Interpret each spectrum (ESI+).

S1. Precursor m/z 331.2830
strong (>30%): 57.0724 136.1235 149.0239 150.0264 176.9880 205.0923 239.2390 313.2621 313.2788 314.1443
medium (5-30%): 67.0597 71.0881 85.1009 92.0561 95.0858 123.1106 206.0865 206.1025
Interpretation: By mass alone: 95.0858 C7H11+, 85.1009 C6H13+. Formula: undetermined. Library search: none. Eluted at 2.6 min.

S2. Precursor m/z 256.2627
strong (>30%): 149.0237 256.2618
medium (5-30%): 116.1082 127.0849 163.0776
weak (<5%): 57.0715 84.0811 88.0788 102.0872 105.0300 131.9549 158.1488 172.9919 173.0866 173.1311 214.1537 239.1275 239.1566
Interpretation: Best ion formula, uncertain: C16H34NO+. Another ion of the same compound would help confirm this. Eluted at 2.4 min.

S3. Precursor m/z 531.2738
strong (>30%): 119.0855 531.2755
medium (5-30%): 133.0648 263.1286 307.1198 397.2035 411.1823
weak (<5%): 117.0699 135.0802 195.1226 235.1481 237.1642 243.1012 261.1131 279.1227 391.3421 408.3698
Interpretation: By mass alone: 119.0855 C9H11+. Tentative formulas, best first: C25H43N2O8S+ (score 0.21, explains 86%). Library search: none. Eluted at 2.6 min.

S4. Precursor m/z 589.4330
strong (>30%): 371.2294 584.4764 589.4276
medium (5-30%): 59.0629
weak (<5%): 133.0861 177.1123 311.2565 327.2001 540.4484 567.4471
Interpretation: Best ion formula, uncertain: C30H62NaO9+. Another ion of the same compound would help confirm this. Eluted at 2.3 min.

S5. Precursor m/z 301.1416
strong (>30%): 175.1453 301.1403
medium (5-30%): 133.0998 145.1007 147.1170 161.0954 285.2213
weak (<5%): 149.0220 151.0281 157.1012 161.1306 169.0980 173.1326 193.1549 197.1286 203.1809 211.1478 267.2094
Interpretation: C16H22NaO4+; most likely C16H22O4 as [M+Na]+. No structure assigned. Eluted at 2.5 min.

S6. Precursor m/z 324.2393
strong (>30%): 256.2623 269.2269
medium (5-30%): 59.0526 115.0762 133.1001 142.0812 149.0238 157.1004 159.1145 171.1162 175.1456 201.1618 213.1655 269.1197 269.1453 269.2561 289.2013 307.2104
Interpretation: Losses from the precursor: H2O + NH3 to 289.2013. By mass alone: 171.1162 C13H15+, 157.1004 C12H13+. Formula: undetermined. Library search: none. Eluted at 2.4 min.

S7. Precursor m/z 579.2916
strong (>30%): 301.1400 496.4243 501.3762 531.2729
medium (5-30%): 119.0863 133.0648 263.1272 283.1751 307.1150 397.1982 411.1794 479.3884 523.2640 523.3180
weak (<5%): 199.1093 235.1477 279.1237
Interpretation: Best ion formula, uncertain: C32H44NaO8+. Eluted at 2.4 min.
Peaks: 119.0863: C9H11+ | 133.0648: C9H9O+ | 263.1272: C15H19O4+ | 283.1751: C12H27O7+ | 301.1400: C16H22NaO4+ | 307.1150: C14H20NaO6+ | 397.1982: C22H30NaO5+ | 523.2640: C29H40NaO7+ (loss of C3H4O) | 531.2729: C31H40NaO6+ (loss of CH4O2)

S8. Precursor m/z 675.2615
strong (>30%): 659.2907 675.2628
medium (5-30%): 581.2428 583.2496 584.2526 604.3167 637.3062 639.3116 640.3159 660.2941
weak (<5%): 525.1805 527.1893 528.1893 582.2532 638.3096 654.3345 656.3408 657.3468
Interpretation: Best ion formula, uncertain: C33H50KO8P2+. Eluted at 2.5 min.

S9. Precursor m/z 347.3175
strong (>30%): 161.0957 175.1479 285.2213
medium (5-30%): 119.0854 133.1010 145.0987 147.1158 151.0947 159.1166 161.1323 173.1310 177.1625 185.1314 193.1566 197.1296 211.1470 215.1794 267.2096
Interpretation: Best ion formula, uncertain: C20H43O4+. A better scan would help confirm this. Eluted at 2.7 min.

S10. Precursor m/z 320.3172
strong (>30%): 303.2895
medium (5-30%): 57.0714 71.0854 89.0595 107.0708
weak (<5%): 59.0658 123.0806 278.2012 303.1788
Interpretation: [M+NH4]+ of C18H38O3; a weak lead is 2-(2-tetradecoxyethoxy)ethanol, CCCCCCCCCCCCCCOCCOCCO or something close to it. Eluted at 2.9 min.
Structure candidates for C18H38O3 [M+NH4]+, most likely first: 2-(2-tetradecoxyethoxy)ethanol, CCCCCCCCCCCCCCOCCOCCO: 0.59 | other: 0.41
Peaks: 71.0854: C5H11+ | 107.0708: C4H11O3+ | 303.2895: C18H39O3+ (loss of NH3)

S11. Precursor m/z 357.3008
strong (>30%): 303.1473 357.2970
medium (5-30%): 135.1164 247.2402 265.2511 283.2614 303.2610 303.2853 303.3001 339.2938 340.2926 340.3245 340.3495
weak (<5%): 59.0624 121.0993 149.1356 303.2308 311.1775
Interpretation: Best ion formula, uncertain: C21H41O4+. Eluted at 2.8 min.

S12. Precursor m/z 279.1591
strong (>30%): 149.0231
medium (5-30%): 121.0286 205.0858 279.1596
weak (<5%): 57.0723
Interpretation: [M+H]+ of C16H22O4; a weak lead is Dibutyl phthalate, CCCCOC(=O)c1ccccc1C(=O)OCCCC or something close to it. Class: Benzene and substituted derivatives. Eluted at 2.4 min.
Structure candidates for C16H22O4 [M+H]+, most likely first: Octyl hydrogen phthalate, CCCCCCCCOC(=O)c1ccccc1C(=O)O: 0.30 | Dibutyl phthalate, CCCCOC(=O)c1ccccc1C(=O)OCCCC: 0.23 | Diisobutyl phthalate, CC(C)COC(=O)c1ccccc1C(=O)OCC(C)C: 0.04 | other: 0.43
Peaks: 121.0286: C7H5O2+ | 149.0231: C8H5O3+ | 205.0858: C12H13O3+ (loss of C4H10O) | 279.1596: C16H23O4+ (precursor)

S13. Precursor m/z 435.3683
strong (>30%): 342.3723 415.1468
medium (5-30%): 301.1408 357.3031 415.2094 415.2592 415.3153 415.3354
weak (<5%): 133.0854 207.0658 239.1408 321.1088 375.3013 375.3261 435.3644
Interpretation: The ion is C24H51O6+. Another ion of the same compound would help confirm this. Eluted at 2.5 min.

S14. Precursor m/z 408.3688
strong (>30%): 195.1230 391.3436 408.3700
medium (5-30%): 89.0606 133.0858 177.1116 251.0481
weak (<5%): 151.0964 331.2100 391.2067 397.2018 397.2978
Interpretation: [M+NH4]+ of C22H46O5; a weak lead is 2-[2-[2-(2-tetradecoxyethoxy)ethoxy]ethoxy]ethanol, CCCCCCCCCCCCCCOCCOCCOCCOCCO or something close to it. Class: Organooxygen compounds. Eluted at 2.6 min.
Structure candidates for C22H46O5 [M+NH4]+, most likely first: 2-[2-[2-(2-tetradecoxyethoxy)ethoxy]ethoxy]ethanol, CCCCCCCCCCCCCCOCCOCCOCCOCCO: 0.50 | other: 0.50
Peaks: 195.1230: C8H19O5+ | 391.3436: C22H47O5+ (loss of NH3) | 408.3700: C22H50NO5+ (precursor)

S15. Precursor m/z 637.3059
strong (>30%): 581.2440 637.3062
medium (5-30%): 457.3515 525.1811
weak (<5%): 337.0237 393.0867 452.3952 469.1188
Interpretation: Best ion formula, uncertain: C33H51O8P2+. Another ion of the same compound would help confirm this. Eluted at 2.5 min.
Peaks: 337.0237: C11H15O8P2+ | 393.0867: C15H23O8P2+ | 469.1188: C21H27O8P2+ | 525.1811: C25H35O8P2+ | 581.2440: C29H43O8P2+ (loss of C4H8) | 637.3062: C33H51O8P2+ (precursor)

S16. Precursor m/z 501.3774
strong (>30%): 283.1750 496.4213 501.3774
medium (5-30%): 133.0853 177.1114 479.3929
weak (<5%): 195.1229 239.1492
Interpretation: Best ion formula, uncertain: C26H54NaO7+. Eluted at 2.4 min.

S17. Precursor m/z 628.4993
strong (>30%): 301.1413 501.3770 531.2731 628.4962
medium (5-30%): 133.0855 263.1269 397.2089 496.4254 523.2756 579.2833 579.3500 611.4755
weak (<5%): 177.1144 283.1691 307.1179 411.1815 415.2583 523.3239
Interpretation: Best ion formula, uncertain: C32H70NO10+. A better scan would help confirm this. Eluted at 2.4 min.

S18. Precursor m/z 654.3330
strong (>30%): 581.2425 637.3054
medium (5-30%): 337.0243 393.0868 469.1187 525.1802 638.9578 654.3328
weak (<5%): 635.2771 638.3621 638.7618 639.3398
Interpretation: Tentatively CC(C)(C)c1ccc(OP2(=O)OCC3(CO2)COP(=O)(Oc2ccc(C(C)(C)C)cc2C(C)(C)C)OC3)c(C(C)(C)C)c1 (C33H50O8P2, [M+NH4]+). Eluted at 2.5 min.
Structure candidates for C33H50O8P2 [M+NH4]+, most likely first: CC(C)(C)c1ccc(OP2(=O)OCC3(CO2)COP(=O)(Oc2ccc(C(C)(C)C)cc2C(C)(C)C)OC3)c(C(C)(C)C)c1: 0.63 | other: 0.37
Peaks: 393.0868: C15H23O8P2+ | 469.1187: C21H27O8P2+ | 525.1802: C25H35O8P2+ | 581.2425: C29H43O8P2+ (loss of C4H11N) | 637.3054: C33H51O8P2+ (loss of NH3) | 654.3328: C33H54NO8P2+ (precursor)

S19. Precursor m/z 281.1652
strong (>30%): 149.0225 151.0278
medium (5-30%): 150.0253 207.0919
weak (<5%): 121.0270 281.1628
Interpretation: Best ion formula, uncertain: C16H23O4+. The selected precursor is its M+2 isotope peak. Eluted at 2.5 min.

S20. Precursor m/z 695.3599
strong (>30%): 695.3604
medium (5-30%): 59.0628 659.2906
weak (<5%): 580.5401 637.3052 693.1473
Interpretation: Best ion formula, uncertain: C35H57N2O8P2+. Another ion of the same compound would help confirm this. Eluted at 2.5 min.

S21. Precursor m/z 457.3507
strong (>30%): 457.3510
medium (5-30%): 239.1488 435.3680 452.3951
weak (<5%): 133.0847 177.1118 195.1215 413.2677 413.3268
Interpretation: C24H50NaO6+; most likely C24H50O6 as [M+Na]+. No structure assigned. Eluted at 2.5 min.

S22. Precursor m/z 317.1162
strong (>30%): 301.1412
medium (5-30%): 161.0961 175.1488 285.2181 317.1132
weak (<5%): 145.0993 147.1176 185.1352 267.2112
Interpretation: The ion is C21H17O3+. Possibly formed in the source. Some main peaks are unassigned, so the spectrum may be mixed. Eluted at 2.5 min.

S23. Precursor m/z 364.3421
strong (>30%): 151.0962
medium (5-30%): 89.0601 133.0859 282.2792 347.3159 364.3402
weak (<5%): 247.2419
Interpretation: [M+NH4]+ of C20H42O4; a weak lead is 2-[2-(2-tetradecoxyethoxy)ethoxy]ethanol, CCCCCCCCCCCCCCOCCOCCOCCO or something close to it. Eluted at 2.7 min.
Structure candidates for C20H42O4 [M+NH4]+, most likely first: 2-[2-(2-tetradecoxyethoxy)ethoxy]ethanol, CCCCCCCCCCCCCCOCCOCCOCCO: 0.56 | other: 0.44
Peaks: 151.0962: C6H15O4+ | 282.2792: C18H36NO+ (loss of C2H10O3) | 347.3159: C20H43O4+ (loss of NH3) | 364.3402: C20H46NO4+ (precursor)

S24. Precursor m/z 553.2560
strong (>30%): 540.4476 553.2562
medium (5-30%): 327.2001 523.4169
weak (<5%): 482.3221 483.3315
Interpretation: Best ion formula, uncertain: C33H38NaO6+. Another ion of the same compound would help confirm this. Some main peaks are unassigned, so the spectrum may be mixed. Eluted at 2.5 min.

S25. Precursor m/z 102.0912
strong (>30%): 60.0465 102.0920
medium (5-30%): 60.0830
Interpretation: Best ion formula, uncertain: C5H12NO+. Some main peaks are unassigned, so the spectrum may be mixed. Eluted at 2.4 min.

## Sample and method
Organism: Mus musculus
This injection: method: QTOF positive mode; material: retinal tissue; genotype: ABCA1/ABCG1 double knockout, RPE specific (Tyrosinase Cre); sex: female; time: 1 year old
Data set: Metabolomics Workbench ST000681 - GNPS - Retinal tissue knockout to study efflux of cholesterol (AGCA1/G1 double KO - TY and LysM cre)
